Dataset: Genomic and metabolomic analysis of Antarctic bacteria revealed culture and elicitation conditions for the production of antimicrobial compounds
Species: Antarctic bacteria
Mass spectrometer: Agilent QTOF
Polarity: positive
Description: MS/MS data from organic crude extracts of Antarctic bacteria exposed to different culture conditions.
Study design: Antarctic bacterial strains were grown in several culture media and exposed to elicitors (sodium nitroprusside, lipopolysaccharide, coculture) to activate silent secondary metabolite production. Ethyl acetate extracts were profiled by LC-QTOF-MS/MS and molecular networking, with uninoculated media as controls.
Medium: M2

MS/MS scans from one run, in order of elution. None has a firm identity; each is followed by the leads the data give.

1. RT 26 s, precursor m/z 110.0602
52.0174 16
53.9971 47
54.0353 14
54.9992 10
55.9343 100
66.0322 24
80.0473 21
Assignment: Precursor loses C4H8 to 53.9971. Fragments: 66.0322 C4H4N+, 53.9971 C2NO+, 52.0174 C3H2N+. Likely formula C6H7NO ([M+H]+, ion C6H8NO+).

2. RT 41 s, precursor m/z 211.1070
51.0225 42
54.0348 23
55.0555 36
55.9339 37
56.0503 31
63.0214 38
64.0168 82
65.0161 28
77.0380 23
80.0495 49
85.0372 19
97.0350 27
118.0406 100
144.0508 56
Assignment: Best ion formula, uncertain: C10H15N2O3+. This scan alone may not settle the call. (p = 0.79)

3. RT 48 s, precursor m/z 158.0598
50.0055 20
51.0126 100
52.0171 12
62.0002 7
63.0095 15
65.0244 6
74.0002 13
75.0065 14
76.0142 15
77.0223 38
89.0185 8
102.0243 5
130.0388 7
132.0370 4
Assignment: Best ion formula, uncertain: C10H8NO+. This scan alone may not settle the call. Some main peaks are unassigned, so the spectrum may be mixed.

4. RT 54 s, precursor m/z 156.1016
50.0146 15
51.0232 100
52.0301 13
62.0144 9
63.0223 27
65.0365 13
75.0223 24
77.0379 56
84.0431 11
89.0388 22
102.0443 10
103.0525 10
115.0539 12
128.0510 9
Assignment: Assigned ions: 77.0379 C6H5+, 51.0232 C4H3+. Likely formula C8H13NO2 ([M+H]+, ion C8H14NO2+). (p = 0.85)

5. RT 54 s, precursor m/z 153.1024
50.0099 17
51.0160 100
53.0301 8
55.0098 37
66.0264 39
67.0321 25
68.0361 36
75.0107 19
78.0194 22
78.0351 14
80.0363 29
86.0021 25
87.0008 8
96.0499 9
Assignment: Best ion formula, uncertain: C8H13N2O+. Another ion of the same compound would help confirm this. Some main peaks are unassigned, so the spectrum may be mixed.

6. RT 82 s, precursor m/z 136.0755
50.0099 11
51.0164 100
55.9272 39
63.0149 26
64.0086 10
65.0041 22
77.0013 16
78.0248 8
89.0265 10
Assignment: Precursor loses C3H9N to 77.0013. Ion formula C8H10NO+; adduct and structure open. This scan alone may not settle the call. Some main peaks are unassigned, so the spectrum may be mixed.

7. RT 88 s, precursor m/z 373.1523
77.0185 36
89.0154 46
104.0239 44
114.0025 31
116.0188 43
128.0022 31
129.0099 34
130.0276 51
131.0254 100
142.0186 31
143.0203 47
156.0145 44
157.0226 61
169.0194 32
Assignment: Unknown.

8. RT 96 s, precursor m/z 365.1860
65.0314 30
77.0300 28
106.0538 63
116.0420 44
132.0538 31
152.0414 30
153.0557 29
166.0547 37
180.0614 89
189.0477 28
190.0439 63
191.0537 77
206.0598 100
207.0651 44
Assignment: Best ion formula, uncertain: C22H25N2O3+. This scan alone may not settle the call. Some main peaks are unassigned, so the spectrum may be mixed.
